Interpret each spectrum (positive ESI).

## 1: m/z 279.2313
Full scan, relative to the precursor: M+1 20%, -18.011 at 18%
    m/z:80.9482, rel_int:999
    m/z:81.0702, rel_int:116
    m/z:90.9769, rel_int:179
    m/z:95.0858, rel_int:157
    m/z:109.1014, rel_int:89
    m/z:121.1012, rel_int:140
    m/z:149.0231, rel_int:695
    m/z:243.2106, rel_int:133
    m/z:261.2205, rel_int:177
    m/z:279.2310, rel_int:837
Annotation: The ion is C18H31O2+. It comes off at 367 s. CE 25.

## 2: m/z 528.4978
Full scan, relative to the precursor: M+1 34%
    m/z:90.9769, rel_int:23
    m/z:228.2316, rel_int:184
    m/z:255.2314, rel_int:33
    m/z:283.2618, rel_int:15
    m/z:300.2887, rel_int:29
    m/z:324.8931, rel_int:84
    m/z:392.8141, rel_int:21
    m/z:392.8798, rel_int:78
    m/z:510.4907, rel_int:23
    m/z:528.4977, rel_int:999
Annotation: Best ion formula, uncertain: C32H66NO4+. It comes off at 367 s. CE 25.

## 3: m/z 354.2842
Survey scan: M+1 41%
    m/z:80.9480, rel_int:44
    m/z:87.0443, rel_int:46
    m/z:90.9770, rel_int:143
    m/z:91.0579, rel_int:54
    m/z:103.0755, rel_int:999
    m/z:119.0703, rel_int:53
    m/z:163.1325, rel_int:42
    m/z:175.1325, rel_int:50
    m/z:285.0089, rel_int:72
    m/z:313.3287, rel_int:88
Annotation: Best ion formula, uncertain: C17H40NO6+. Confidence 0.67. It comes off at 367 s. CE 25.
Peak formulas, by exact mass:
- 87.0443 = C4H7O2+
- 103.0755 = C5H11O2+
- 119.0703 = C5H11O3+
- 163.1325 = C8H19O3+ loss of C9H21NO3
- 175.1325 = C9H19O3+ loss of C8H21NO3
Chance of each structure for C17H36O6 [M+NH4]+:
- CCCCOCCOCCOCOCCOCCOCCCC: 0.33
- not listed: 0.67

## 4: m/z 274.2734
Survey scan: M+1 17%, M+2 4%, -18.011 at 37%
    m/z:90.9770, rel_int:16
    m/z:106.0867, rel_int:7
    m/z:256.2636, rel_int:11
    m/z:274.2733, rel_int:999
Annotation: The ion is C16H36NO2+. Confidence 0.98. It comes off at 367 s. CE 25.
Peak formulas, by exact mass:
- 106.0867 = C4H12NO2+ loss of C12H24
- 256.2636 = C16H34NO+ loss of H2O
- 274.2733 = C16H36NO2+ (precursor)
Chance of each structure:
- Palmitic acid, CCCCCCCCCCCCCCCC(=O)O as [M+NH4]+: 0.30
- Lauryldiethanolamine, CCCCCCCCCCCCN(CCO)CCO as [M+H]+: 0.07
- not listed: 0.63

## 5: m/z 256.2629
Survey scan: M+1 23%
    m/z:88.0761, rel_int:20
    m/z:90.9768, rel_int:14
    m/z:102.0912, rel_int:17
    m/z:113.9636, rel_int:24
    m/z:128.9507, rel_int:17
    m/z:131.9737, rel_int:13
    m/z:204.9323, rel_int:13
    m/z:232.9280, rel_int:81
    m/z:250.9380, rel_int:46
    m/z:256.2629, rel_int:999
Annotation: Best ion formula, uncertain: C16H34NO+. The call may need more than this one scan. It comes off at 368 s. CE 25.

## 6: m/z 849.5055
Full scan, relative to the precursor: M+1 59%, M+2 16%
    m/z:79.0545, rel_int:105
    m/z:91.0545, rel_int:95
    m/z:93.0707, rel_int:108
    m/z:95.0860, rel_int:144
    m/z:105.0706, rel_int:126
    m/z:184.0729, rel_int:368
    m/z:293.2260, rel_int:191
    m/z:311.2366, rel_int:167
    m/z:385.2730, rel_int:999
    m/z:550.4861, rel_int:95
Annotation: By mass alone: 95.0860 C7H11+, 91.0545 C7H7+, 79.0545 C6H7+. No confident formula. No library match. It comes off at 368 s. CE 25.

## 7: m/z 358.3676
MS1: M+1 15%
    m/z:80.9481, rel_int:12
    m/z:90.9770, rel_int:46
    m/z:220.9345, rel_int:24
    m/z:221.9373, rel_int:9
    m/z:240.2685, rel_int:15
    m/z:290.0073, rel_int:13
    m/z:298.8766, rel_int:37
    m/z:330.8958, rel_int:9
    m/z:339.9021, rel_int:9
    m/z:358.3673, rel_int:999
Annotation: Best ion formula, uncertain: C22H48NO2+. A better scan would help confirm this. It comes off at 368 s. CE 25.

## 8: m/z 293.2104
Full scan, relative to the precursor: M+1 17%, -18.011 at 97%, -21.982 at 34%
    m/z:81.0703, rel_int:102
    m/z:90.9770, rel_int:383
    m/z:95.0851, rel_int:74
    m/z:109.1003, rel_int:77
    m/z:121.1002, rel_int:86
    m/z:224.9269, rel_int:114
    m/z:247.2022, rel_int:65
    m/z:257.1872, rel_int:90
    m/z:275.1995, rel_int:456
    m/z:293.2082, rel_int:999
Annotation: Neutral losses: H2O to 275.1995. By mass alone: 81.0703 C6H9+. No confident formula. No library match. It comes off at 368 s. CE 25.

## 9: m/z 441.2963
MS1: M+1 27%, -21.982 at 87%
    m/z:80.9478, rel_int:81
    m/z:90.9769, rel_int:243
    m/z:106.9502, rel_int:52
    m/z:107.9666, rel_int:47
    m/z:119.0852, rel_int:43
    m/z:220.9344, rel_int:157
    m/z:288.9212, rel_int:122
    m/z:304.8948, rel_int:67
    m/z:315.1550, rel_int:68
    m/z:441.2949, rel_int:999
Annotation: By mass alone: 119.0852 C9H11+. No confident formula. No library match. It comes off at 368 s. CE 25.

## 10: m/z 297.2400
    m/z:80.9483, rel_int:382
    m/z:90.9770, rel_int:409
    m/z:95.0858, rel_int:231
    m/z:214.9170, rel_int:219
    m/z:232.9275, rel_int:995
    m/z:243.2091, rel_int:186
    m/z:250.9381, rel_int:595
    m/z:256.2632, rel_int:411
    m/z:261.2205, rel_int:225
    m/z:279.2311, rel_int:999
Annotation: Neutral losses: H2O to 279.2311. By mass alone: 95.0858 C7H11+. No confident formula. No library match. The spectrum may be mixed. It comes off at 369 s. CE 25.

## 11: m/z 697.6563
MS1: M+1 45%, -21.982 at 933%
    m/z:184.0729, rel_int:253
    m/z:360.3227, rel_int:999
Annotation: The ion is C44H86N2NaO2+. This ion alone may not settle the call. It comes off at 370 s. CE 25.

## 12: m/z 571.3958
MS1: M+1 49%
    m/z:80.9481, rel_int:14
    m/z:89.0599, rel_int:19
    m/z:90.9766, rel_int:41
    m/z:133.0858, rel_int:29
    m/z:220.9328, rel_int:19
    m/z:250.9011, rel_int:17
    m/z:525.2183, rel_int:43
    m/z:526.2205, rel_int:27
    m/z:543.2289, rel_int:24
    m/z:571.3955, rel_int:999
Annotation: By mass alone: 133.0858 C6H13O3+, 89.0599 C4H9O2+. No confident formula. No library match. It comes off at 370 s. CE 25.

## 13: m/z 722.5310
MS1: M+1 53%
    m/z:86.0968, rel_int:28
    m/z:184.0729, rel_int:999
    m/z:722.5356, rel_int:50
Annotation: A weak lead: PC 30:0;O, C38H76NO9P, [M+H]+. Confidence 0.74. It comes off at 370 s. CE 25.
Peak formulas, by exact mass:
- 184.0729 = C5H15NO4P+
- 722.5356 = C38H77NO9P+ (precursor)

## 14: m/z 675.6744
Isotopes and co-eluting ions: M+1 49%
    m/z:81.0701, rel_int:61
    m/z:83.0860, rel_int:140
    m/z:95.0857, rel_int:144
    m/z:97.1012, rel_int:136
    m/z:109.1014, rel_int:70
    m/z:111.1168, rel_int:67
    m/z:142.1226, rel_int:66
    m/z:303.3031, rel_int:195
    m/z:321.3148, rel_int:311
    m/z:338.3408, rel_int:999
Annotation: The ion is C44H87N2O2+. It comes off at 372 s. CE 25.

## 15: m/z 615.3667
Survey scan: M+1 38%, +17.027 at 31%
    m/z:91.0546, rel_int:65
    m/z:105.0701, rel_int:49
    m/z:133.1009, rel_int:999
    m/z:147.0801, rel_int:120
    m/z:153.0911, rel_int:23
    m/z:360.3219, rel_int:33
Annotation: Ranked ion formulas (unconfirmed): C39H51O6+ 0.87. If right, neutral C39H50O6, [M+H]+. Assuming C39H51O6+: main product ions: 147.0801 C10H11O+, 133.1009 C10H13+, 105.0701 C8H9+, 91.0546 C7H7+. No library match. It comes off at 372 s. CE 25.

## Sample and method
Species: Homo sapiens
MS platform: ABI Sciex 6600 TripleTOF
Material: Cultured cells
Strain: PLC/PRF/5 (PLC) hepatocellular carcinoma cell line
Genotype: wild type
Sample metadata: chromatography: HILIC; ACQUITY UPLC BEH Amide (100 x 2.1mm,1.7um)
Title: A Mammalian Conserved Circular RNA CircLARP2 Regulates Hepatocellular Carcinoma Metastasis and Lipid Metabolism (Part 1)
